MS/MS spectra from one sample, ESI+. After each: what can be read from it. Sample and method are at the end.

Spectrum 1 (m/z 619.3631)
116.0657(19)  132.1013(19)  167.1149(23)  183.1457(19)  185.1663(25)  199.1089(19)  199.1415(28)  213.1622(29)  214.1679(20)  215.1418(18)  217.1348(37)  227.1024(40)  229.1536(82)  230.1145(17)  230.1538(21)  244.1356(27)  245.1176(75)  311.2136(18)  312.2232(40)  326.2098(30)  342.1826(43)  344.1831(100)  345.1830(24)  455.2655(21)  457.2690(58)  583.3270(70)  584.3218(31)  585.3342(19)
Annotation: Mass differences fit H2O + NH3 to 584.3218. Eluted at 230 s.

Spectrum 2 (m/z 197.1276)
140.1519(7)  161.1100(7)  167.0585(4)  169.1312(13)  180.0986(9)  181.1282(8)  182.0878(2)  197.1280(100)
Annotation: The ion is C10H17N2O2+. This scan alone may not settle the call. Eluted at 228 s.

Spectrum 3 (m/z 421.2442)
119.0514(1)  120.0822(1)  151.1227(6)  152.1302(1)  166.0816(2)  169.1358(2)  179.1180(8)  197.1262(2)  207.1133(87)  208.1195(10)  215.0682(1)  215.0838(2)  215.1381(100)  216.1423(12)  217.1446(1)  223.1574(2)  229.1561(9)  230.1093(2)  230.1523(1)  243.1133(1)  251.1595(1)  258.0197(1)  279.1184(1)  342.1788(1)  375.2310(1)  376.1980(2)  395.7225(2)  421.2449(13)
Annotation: Peaks explained: 215.1381 C10H19N2O3+, 207.1133 C11H15N2O2+. C21H33N4O5+; most likely C21H32N4O5 as [M+H]+. No structure assigned. Eluted at 220 s.

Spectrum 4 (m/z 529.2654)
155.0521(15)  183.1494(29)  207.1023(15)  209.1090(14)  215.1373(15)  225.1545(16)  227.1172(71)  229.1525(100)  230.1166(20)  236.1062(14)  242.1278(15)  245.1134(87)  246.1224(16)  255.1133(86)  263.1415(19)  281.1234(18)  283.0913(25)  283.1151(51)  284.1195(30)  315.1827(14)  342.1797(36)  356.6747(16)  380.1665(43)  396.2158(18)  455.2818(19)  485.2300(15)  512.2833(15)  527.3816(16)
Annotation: Tentative composition C27H37N4O7+. This ion alone may not settle the call. Eluted at 236 s.

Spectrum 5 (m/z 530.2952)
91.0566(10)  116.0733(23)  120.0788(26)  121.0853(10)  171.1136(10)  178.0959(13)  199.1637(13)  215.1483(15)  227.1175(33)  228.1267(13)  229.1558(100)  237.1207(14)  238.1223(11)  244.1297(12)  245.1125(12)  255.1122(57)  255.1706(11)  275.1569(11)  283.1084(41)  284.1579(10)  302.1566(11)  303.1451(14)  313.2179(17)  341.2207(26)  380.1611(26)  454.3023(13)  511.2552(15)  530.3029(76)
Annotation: Fragments with one fitting formula: 121.0853 C5H13O3+. Eluted at 231 s.

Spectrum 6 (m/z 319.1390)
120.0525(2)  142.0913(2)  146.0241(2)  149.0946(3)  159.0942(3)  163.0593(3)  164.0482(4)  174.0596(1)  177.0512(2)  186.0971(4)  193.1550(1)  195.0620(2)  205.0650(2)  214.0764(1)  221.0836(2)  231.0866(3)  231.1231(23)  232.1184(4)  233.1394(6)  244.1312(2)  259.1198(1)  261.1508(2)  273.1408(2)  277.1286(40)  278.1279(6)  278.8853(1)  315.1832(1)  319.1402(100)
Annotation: Mass differences fit C2H2O to 277.1286, C3H2O3 to 233.1394. Eluted at 228 s.

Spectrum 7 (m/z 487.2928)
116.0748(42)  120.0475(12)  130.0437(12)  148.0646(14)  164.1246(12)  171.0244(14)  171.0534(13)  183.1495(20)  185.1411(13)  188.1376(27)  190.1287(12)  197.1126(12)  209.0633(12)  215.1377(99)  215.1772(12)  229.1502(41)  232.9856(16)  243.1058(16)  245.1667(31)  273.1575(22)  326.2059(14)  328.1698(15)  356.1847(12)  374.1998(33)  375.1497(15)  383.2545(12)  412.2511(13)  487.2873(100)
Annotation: Tentative composition C26H39N4O5+. This scan alone may not settle the call. Eluted at 227 s.

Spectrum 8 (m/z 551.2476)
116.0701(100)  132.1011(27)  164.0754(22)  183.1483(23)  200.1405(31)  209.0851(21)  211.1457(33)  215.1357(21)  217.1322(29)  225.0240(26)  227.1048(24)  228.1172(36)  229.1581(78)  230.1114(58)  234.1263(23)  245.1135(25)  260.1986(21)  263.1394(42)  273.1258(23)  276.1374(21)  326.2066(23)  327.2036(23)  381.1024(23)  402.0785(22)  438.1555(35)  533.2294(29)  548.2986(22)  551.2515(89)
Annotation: Fragments with one fitting formula: 116.0701 C5H10NO2+. Eluted at 234 s.

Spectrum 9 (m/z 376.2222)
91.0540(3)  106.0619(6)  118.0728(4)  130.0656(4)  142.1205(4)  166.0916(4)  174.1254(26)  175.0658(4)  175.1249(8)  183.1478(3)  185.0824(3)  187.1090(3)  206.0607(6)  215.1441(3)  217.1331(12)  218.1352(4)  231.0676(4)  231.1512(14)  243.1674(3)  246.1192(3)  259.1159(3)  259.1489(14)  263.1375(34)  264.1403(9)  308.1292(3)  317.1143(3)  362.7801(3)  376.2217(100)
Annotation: Tentative composition C20H30N3O4+. This scan alone may not settle the call. Eluted at 227 s.

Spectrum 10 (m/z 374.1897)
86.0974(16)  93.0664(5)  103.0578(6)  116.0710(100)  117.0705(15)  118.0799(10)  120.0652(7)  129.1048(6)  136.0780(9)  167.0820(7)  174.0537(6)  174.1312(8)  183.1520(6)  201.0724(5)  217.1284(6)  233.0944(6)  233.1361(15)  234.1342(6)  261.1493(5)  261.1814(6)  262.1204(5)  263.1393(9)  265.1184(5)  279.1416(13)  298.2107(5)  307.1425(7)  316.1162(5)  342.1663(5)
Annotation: Fragments with one fitting formula: 116.0710 C5H10NO2+, 86.0974 C5H12N+. Possible markers: 86.0974 (leucine or isoleucine immonium). Eluted at 224 s.

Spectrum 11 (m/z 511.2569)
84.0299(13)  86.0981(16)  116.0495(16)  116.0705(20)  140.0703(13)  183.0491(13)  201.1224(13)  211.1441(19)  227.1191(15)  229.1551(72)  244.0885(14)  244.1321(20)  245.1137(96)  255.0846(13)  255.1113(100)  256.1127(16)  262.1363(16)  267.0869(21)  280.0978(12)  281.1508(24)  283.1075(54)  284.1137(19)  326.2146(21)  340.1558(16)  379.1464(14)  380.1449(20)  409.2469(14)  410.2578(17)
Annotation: C27H35N4O6+; most likely C27H34N4O6 as [M+H]+. No structure assigned. This scan alone may not settle the call. Eluted at 235 s.

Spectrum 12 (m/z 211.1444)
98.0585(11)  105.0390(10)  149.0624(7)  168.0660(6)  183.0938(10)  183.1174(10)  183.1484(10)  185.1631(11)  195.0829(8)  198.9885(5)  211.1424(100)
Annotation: Mass differences fit CO to 183.1484. Tentative composition C11H19N2O2+. This scan alone may not settle the call. Eluted at 245 s.

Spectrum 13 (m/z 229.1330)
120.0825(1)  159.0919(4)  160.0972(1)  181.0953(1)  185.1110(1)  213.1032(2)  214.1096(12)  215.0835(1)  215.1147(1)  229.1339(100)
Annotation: Main product ions: 213.1032 C13H13N2O+, 159.0919 C10H11N2+. Likely Aureusimine B, CC(C)c1ncc(Cc2ccccc2)[nH]c1=O (C14H16N2O, [M+H]+). Eluted at 244 s.
Possible structures for C14H16N2O [M+H]+ (probability): 0.70 Aureusimine B, CC(C)c1ncc(Cc2ccccc2)[nH]c1=O; 0.30 none of these

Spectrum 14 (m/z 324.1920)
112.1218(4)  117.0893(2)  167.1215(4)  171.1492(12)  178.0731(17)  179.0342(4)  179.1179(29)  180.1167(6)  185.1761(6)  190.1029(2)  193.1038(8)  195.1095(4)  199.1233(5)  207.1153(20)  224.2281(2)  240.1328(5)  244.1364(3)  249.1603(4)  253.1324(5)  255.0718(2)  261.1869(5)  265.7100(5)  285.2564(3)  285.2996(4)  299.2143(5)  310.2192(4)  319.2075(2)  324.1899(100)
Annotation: Mass differences fit C2H5NO2 to 249.1603. Tentative composition C16H26N3O4+. This scan alone may not settle the call. Eluted at 226 s.

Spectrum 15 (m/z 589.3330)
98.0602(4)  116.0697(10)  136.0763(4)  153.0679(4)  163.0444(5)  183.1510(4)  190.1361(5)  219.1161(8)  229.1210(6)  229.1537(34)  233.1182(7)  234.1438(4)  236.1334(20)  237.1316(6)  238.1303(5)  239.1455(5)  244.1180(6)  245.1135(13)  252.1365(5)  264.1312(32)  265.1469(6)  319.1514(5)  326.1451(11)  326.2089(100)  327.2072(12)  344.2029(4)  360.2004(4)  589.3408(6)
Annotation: Main product ions: 327.2072 C20H27N2O2+, 236.1334 C7H18N5O4+, 229.1537 C11H21N2O3+. C29H45N6O7+; most likely C29H44N6O7 as [M+H]+. No structure assigned. Eluted at 235 s.

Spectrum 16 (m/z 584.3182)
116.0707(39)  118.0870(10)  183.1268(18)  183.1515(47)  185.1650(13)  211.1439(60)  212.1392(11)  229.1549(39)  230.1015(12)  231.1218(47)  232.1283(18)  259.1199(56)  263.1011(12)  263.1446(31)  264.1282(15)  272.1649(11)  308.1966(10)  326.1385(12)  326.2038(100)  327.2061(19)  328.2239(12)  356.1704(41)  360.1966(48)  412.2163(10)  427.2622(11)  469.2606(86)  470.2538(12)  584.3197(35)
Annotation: Fragments with one fitting formula: 118.0870 C5H12NO2+, 116.0707 C5H10NO2+. Eluted at 241 s.

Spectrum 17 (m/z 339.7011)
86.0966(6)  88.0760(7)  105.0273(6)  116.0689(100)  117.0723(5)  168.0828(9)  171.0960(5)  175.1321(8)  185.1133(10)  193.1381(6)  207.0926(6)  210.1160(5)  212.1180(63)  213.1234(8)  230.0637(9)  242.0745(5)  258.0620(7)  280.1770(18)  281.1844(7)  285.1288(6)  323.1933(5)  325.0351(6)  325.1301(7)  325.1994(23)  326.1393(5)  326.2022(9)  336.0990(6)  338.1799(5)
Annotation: Fragments with one fitting formula: 116.0689 C5H10NO2+, 88.0760 C4H10NO+, 86.0966 C5H12N+. Eluted at 226 s.

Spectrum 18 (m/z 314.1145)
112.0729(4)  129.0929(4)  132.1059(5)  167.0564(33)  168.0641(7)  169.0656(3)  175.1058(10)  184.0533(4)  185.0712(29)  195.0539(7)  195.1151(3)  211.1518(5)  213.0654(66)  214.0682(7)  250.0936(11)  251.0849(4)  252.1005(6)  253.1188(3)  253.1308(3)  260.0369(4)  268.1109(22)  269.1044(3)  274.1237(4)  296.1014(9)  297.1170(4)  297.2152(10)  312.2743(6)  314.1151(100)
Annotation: Mass differences fit CH2O2 to 268.1109, C5H7NO3 to 185.0712. C16H16N3O4+; most likely C16H15N3O4 as [M+H]+. No structure assigned. This scan alone may not settle the call. Eluted at 240 s.

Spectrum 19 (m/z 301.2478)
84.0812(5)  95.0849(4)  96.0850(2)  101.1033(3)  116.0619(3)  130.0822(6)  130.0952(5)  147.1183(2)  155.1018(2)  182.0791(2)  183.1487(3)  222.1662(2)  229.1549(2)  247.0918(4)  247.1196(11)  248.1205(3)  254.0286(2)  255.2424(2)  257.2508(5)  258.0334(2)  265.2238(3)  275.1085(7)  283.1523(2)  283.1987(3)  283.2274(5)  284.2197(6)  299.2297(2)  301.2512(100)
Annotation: Mass differences fit NH3 to 284.2197, CH2O2 to 255.2424. The ion is C16H33N2O3+. This scan alone may not settle the call. Eluted at 232 s.

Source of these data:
Organism or sample type: Staphylococcus epidermidis
Acquired on: maXis
Material: bacterial culture supernatant extract
Setting: healthy human skin isolate
Extract: methanol
Medium: Tryptic Soy Broth
Dataset: Staphylococcus healthy skin isolates
